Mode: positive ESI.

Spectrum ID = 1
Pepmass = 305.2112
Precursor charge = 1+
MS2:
305.210 999 precursor
202.078 790
273.185 568 C18H25O2+
245.190 133 C17H25O+
245.153 130 C16H21O2+
203.084 122
273.148 99
133.101 93 C10H13+
121.101 91 C9H13+
287.164 88
109.101 87 C8H13+
161.096 83 C11H13O+
119.086 82 C9H11+
231.139 80 C15H19O2+
95.086 73 C7H11+
135.081 71 C9H11O+
109.065 67 C7H9O+
277.217 65 C18H29O2+
$$$$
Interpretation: Ion formula C19H29O3+; adduct and structure open. Confidence 1.00. It comes off at 9.7 min.

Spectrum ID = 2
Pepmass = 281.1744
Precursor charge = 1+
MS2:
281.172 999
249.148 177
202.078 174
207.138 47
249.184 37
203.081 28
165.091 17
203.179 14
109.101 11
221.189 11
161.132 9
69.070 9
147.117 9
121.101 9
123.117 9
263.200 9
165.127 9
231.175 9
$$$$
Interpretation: Precursor loses CH4O to 249.148. Fragments with one fitting formula: 165.091 C10H13O2+, 161.132 C12H17+, 147.117 C11H15+, 123.117 C9H15+, 121.101 C9H13+, 109.101 C8H13+, 69.070 C5H9+. It comes off at 10.0 min.

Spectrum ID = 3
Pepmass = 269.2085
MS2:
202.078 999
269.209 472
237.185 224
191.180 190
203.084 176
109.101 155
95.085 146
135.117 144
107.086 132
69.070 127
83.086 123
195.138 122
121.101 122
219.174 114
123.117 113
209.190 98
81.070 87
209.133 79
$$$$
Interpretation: Fragments with one fitting formula: 69.070 C5H9+. It comes off at 10.0 min.

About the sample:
Listed for the study as a whole: Synechococcus, environmental samples
Acquired on: Orbitrap Exploris 480
Preparation in this study: Seawater DOM extracted by PPL SPE, mixed with Synechococcus methanol extract, redissolved in 50% methanol. Hypersil Gold C18 column, water/acetonitrile with 0.1% formic acid gradient, Orbitrap Exploris 480, HESI positive mode, MS2 DDA.
Material: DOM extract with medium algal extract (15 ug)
Method: Pos mode, MS2, Orbitrap Exploris 480, C18
Dataset: DOM Interlab Ring Trial LCMS - Lab 26
Tags: LCMS, DOM, Algal, Interlab
